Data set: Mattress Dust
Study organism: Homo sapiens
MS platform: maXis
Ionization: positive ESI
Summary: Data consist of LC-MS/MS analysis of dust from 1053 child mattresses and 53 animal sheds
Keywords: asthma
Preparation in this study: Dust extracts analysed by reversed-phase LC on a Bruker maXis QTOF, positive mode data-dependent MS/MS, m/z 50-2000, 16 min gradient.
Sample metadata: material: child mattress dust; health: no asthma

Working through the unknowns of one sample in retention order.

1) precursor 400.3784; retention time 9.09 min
peak_list = [(311.2936, 100, "C20H39O2+ (C4H11NO lost)"), (312.2966, 24), (313.2984, 4), (341.3047, 6, "C21H41O3+ (C3H9N lost)"), (398.4339, 4), (400.3770, 21, "C24H50NO3+ (precursor)")]
ID: Tentatively 2-hydroxyethyl-dimethyl-(2-octadecanoyloxyethyl)azanium, CCCCCCCCCCCCCCCCCC(=O)OCC[N+](C)(C)CCO or a related isomer (C24H50NO3, [M]+). Estimated probability 0.59.
Possible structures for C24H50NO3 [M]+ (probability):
  2-hydroxyethyl-dimethyl-(2-octadecanoyloxyethyl)azanium, CCCCCCCCCCCCCCCCCC(=O)OCC[N+](C)(C)CCO (0.59)
  not listed (0.41)

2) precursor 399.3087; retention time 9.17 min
peak_list = [(214.2523, 5), (311.2939, 28, "C20H39O2+ (CH5NaO3 lost)"), (312.2984, 5), (341.3045, 2, "C21H41O3+ (H3NaO2 lost)"), (399.3081, 100, "C21H44NaO5+ (precursor)")]
ID: Tentatively 2-[2-[2-(2-tridecan-7-yloxyethoxy)ethoxy]ethoxy]ethanol, CCCCCCC(CCCCCC)OCCOCCOCCOCCO or a related isomer (C21H44O5, [M+Na]+). Likely class: Organooxygen compounds. Another ion of the same compound would help confirm this. Estimated probability 0.51.

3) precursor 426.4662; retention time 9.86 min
peak_list = [(214.2535, 5, "C14H32N+"), (230.2504, 3, "C14H32NO+"), (242.2822, 3, "C16H36N+"), (426.4660, 100, "C28H60NO+ (precursor)")]
ID: Ion formula probably C28H60NO+. Estimated probability 0.78.
Possible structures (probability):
  dodecyl-(14-hydroxytetradecyl)-dimethylazanium, CCCCCCCCCCCC[N+](C)(C)CCCCCCCCCCCCCCO as [M]+ (0.08)
  8-(diheptylamino)tetradecan-1-ol, CCCCCCCN(CCCCCCC)C(CCCCCC)CCCCCCCO as [M+H]+ (0.04)
  1-(tetradecylamino)tetradecan-2-ol, CCCCCCCCCCCCCCNCC(O)CCCCCCCCCCCC as [M+H]+ (0.03)
  not listed (0.85)

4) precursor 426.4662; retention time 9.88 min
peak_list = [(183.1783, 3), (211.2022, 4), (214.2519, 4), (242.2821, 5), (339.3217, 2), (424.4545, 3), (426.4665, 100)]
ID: Ion formula probably C28H60NO+. A better scan would help confirm this.

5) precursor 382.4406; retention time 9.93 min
peak_list = [(212.2366, 2, "C14H30N+"), (214.2521, 14, "C14H32N+"), (215.2550, 3), (380.4240, 1), (382.4409, 100, "C26H56N+ (precursor)")]
ID: Tentatively Didodecyl-dimethylammonium, CCCCCCCCCCCC[N+](C)(C)CCCCCCCCCCCC or a related isomer (C26H56N, [M]+). Estimated probability 0.53.
Possible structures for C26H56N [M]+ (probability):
  Didodecyl-dimethylammonium, CCCCCCCCCCCC[N+](C)(C)CCCCCCCCCCCC (0.46)
  not listed (0.54)

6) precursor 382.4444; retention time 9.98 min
peak_list = [(212.2370, 7, "C14H30N+"), (214.2541, 58, "C14H32N+"), (215.2565, 13), (382.4443, 100, "C26H56N+ (precursor)")]
ID: Tentatively Didodecyl-dimethylammonium, CCCCCCCCCCCC[N+](C)(C)CCCCCCCCCCCC or a related isomer (C26H56N, [M]+). A better scan would help confirm this. Estimated probability 0.66.
Possible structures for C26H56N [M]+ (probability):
  Didodecyl-dimethylammonium, CCCCCCCCCCCC[N+](C)(C)CCCCCCCCCCCC (0.37)
  not listed (0.63)

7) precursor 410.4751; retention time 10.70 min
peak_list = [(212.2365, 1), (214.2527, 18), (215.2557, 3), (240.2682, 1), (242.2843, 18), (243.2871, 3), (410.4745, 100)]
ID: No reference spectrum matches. Tentative formulas, best first: C28H60N+ 0.20.

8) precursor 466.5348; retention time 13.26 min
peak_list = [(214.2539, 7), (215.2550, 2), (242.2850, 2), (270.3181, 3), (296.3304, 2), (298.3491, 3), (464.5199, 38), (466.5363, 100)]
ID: Ion formula C32H68N+; adduct and structure open. A better scan would help confirm this.

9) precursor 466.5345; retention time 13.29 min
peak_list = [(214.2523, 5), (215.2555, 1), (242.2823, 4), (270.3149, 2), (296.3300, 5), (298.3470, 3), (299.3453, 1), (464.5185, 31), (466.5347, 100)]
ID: Ion formula C32H68N+; adduct and structure open. A better scan would help confirm this.

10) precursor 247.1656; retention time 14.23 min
peak_list = [(107.0602, 13, "C6H7N2+"), (124.0870, 100, "C6H10N3+"), (125.0906, 5), (148.0864, 33, "C8H10N3+ (C4H9N3 lost)"), (149.0892, 4), (165.1130, 13, "C8H13N4+ (C4H6N2 lost)")]
ID: Ion formula probably C12H19N6+. Estimated probability 0.74.

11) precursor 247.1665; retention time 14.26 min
peak_list = [(107.0599, 9, "C6H7N2+"), (124.0871, 100, "C6H10N3+"), (125.0899, 9), (148.0869, 29, "C8H10N3+ (C4H9N3 lost)"), (149.0886, 4), (165.1130, 13, "C8H13N4+ (C4H6N2 lost)"), (189.1147, 4, "C10H13N4+ (C2H6N2 lost)")]
ID: Ion formula probably C12H19N6+. Estimated probability 0.74.
